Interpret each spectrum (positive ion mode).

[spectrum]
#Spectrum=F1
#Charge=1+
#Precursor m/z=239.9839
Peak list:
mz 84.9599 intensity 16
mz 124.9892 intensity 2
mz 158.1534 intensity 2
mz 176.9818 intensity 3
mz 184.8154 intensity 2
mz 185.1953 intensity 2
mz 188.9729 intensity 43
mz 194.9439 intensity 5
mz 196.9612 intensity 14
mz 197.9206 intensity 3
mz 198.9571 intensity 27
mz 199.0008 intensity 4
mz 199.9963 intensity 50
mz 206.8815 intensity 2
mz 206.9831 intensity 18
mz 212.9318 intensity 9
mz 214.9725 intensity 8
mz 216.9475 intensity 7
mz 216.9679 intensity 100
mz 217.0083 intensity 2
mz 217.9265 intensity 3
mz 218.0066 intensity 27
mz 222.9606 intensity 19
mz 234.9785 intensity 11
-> Likely inorganic or metal-containing ion. RT = 796 s

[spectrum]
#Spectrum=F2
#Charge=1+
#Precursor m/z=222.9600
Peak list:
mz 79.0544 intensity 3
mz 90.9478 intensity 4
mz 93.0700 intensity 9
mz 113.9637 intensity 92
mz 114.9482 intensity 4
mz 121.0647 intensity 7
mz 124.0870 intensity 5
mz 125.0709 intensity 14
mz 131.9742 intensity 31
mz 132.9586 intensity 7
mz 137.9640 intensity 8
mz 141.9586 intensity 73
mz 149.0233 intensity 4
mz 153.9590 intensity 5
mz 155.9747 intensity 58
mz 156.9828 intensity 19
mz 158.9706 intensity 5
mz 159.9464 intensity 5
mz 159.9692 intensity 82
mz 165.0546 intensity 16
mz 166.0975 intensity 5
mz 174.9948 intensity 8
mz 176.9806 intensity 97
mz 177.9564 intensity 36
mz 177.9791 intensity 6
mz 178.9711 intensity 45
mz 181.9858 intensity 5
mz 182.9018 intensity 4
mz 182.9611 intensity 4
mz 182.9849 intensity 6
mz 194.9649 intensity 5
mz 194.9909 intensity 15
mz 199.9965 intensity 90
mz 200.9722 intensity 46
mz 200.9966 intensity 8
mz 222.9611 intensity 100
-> Likely inorganic or metal-containing ion. RT = 794 s

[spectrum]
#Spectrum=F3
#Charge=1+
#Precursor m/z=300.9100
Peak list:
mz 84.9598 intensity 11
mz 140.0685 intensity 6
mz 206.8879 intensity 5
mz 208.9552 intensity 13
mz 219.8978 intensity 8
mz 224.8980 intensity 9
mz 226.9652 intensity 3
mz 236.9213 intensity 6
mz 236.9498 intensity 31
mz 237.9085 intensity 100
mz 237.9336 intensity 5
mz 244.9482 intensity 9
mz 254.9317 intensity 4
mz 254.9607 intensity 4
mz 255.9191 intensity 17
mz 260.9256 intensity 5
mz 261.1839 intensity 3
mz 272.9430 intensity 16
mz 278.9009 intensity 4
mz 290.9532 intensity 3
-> Likely inorganic or metal-containing ion. RT = 796 s

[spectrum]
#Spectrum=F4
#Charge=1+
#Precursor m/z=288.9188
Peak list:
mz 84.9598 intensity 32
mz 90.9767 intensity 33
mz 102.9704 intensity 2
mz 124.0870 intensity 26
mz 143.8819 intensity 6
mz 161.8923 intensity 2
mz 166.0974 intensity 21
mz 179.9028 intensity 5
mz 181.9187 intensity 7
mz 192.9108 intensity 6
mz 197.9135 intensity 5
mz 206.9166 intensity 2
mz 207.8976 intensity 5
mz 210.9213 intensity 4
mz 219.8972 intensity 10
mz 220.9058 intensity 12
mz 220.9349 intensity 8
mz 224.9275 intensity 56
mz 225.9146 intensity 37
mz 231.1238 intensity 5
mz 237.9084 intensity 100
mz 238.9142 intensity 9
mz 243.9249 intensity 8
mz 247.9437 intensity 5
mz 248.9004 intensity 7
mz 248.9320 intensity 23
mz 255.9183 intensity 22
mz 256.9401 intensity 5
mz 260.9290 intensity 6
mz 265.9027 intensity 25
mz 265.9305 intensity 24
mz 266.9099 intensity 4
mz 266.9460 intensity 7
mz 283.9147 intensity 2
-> Likely inorganic or metal-containing ion. RT = 794 s

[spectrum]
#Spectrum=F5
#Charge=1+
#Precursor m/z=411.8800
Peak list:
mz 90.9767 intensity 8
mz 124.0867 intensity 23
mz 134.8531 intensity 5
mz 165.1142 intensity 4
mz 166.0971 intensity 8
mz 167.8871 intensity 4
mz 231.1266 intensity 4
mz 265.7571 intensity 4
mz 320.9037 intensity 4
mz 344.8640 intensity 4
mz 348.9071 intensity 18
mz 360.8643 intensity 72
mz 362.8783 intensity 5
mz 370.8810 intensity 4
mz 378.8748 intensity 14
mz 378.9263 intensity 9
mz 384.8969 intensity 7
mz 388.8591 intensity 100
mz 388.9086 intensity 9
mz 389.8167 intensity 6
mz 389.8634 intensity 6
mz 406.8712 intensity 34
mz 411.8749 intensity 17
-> Likely inorganic or metal-containing ion. RT = 794 s

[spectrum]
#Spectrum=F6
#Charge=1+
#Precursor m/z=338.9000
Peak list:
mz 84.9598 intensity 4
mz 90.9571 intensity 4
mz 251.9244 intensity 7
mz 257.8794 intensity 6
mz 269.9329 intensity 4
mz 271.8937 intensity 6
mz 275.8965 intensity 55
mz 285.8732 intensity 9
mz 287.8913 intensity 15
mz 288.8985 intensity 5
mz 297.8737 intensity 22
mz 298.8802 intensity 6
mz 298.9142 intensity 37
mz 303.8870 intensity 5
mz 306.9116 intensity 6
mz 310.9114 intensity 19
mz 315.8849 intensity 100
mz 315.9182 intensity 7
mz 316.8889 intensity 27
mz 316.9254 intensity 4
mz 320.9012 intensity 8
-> Likely inorganic or metal-containing ion. RT = 795 s

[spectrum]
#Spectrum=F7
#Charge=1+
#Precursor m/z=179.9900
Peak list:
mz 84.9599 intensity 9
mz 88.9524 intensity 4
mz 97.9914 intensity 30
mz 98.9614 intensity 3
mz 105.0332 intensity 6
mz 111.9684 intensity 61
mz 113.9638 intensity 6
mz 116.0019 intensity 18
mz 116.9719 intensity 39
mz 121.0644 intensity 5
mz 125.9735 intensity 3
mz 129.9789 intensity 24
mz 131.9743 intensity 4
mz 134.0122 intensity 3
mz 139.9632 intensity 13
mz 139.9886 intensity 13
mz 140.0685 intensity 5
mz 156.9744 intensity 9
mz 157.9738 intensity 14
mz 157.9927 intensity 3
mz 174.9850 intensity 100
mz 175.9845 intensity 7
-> Likely inorganic or metal-containing ion. RT = 794 s

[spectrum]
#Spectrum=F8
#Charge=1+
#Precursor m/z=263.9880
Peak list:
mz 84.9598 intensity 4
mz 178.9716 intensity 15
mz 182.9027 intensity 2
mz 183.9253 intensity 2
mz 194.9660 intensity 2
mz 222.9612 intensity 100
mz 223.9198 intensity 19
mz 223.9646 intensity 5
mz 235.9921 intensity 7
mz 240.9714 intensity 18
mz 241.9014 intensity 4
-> Likely inorganic or metal-containing ion. RT = 796 s

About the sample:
Instrument: Q Exactive
Method: positive mode
Run type: blank
Study: Marine DOM Hawaii K-Bay Survey
Accession: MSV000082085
